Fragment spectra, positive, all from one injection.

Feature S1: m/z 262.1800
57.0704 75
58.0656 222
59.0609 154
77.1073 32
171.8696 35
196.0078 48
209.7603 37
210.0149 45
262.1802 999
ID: Ion formula probably C16H24NO2+. This scan alone may not settle the call. It comes off at 433 s.

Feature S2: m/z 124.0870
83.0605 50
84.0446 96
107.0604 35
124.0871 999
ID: Ion formula C6H10N3+; adduct and structure open. It comes off at 428 s.

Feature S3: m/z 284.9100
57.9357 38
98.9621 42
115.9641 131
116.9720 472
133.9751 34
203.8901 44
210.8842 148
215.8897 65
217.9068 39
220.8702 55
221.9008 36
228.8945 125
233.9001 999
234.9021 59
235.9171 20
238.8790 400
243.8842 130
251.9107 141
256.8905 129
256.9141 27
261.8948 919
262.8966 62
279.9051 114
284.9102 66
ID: Reads as inorganic or metal-containing ion. It comes off at 418 s.

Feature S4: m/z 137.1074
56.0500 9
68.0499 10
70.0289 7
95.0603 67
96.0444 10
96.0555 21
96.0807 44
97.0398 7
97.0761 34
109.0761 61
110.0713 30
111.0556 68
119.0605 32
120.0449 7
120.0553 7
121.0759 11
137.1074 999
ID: Ion formula C8H13N2+; adduct and structure open. It comes off at 427 s.
Fragment ions: 56.0500: C3H6N+ loss of C5H7N; 68.0499: C4H6N+ loss of C4H7N; 95.0603: C5H7N2+ loss of C3H6; 96.0807: C6H10N+ loss of C2H3N; 97.0761: C5H9N2+ loss of C3H4; 109.0761: C6H9N2+ loss of C2H4; 121.0759: C7H9N2+ loss of CH4; 137.1074: precursor

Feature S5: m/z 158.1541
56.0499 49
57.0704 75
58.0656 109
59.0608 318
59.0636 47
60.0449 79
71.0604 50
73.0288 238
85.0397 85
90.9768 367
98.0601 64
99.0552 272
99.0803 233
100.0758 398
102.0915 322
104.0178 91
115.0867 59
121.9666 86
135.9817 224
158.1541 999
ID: C9H20NO+; most likely C9H19NO as [M+H]+. No structure assigned. It comes off at 432 s.

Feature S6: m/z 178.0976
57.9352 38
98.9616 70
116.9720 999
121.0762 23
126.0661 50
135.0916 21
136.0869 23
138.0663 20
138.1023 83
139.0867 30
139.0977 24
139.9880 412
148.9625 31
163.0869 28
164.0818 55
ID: Ion formula probably C9H12N3O+. This scan alone may not settle the call. Some main peaks are unassigned, so the spectrum may be mixed. It comes off at 428 s.

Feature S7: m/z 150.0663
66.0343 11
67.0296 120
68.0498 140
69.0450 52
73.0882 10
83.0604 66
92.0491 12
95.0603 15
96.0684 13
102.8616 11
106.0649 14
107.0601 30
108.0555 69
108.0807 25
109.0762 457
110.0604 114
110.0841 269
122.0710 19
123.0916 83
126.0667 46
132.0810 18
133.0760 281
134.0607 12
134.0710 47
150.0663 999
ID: Ion formula probably C7H8N3O+. It comes off at 432 s.

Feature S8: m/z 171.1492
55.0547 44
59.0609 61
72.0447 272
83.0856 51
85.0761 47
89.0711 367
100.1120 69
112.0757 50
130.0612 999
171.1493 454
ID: C9H19N2O+; most likely C9H18N2O as [M+H]+. No structure assigned. It comes off at 431 s.

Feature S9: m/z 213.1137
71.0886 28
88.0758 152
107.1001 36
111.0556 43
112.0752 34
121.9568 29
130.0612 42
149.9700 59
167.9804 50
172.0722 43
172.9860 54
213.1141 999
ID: Ion formula probably C12H13N4+. Another ion of the same compound would help confirm this. It comes off at 425 s.

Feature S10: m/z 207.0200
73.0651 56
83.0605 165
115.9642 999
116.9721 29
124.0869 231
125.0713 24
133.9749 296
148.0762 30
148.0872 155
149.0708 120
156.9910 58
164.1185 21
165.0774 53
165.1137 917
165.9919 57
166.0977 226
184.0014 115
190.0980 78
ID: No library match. No confident formula. It comes off at 426 s.

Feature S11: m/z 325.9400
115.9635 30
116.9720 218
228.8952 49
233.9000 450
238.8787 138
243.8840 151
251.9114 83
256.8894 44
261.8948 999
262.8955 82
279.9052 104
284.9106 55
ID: Reads as inorganic or metal-containing ion. It comes off at 424 s.

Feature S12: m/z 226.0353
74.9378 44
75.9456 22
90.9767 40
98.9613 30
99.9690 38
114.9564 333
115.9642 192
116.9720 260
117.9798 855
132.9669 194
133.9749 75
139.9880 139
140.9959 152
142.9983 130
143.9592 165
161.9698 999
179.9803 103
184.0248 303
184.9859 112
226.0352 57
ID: Reads as inorganic or metal-containing ion. This scan alone may not settle the call. It comes off at 433 s.

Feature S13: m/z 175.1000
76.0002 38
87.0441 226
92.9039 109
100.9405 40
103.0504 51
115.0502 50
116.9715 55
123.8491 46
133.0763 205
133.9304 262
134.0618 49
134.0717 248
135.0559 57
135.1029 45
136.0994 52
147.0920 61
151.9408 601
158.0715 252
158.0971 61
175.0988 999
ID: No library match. No confident formula. Fragments with one fitting formula: 158.0971 C11H12N+, 147.0920 C9H11N2+, 133.0763 C8H9N2+. It comes off at 431 s.

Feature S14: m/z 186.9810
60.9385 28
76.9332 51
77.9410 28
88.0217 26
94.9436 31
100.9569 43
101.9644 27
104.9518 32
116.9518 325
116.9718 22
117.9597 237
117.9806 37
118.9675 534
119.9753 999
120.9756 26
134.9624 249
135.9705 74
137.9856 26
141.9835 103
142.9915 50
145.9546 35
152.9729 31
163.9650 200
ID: Reads as inorganic or metal-containing ion. It comes off at 420 s.

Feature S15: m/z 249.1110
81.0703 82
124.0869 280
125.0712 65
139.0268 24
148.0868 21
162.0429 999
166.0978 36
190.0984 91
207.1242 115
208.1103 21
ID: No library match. No confident formula. Fragments with one fitting formula: 125.0712 C6H9N2O+, 81.0703 C6H9+. It comes off at 425 s.

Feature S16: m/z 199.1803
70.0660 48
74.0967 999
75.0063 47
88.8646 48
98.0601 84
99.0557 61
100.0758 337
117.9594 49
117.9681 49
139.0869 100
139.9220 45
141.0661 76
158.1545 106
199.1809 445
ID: C11H23N2O+; most likely C11H22N2O as [M+H]+. No structure assigned. It comes off at 431 s.
Structure candidates for C11H22N2O [M+H]+, most likely first: 3-cyclohexyl-1,1-diethylurea, CCN(CC)C(=O)NC1CCCCC1: 36%; something else: 64%
Fragment ions: 70.0660: C4H8N+ loss of C7H15NO; 74.0967: C4H12N+ loss of C7H11NO; 98.0601: C5H8NO+ loss of C6H15N; 99.0557: C4H7N2O+ loss of C7H16; 100.0758: C5H10NO+ loss of C6H13N; 158.1545: C9H20NO+ loss of C2H3N; 199.1809: precursor

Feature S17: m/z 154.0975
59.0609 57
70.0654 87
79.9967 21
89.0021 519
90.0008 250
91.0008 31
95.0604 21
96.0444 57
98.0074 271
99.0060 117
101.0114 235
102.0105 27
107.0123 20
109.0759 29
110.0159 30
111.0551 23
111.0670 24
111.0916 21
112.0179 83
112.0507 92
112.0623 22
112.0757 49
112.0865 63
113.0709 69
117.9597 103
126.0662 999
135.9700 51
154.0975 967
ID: C7H12N3O+; most likely C7H11N3O as [M+H]+. No structure assigned. It comes off at 425 s.

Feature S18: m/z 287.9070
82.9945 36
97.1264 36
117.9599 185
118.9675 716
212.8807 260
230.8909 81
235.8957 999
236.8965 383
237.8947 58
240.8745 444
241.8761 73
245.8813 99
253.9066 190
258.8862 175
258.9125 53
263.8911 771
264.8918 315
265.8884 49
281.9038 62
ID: Reads as inorganic or metal-containing ion. It comes off at 417 s.

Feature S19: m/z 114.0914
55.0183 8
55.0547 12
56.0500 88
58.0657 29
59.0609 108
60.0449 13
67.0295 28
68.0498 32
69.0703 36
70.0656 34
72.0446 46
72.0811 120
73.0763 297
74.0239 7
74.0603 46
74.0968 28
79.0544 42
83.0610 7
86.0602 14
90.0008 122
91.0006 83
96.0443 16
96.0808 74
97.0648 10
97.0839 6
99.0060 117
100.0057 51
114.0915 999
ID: C6H12NO+; most likely C6H11NO as [M+H]+. No structure assigned. It comes off at 427 s.

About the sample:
Acquired on: Q Exactive
Preparation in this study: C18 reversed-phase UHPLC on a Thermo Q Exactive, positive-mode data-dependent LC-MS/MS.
Material: standard mix
Method: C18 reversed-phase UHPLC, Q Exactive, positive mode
Run type: standard
Project: EMP 500 Metabolomics
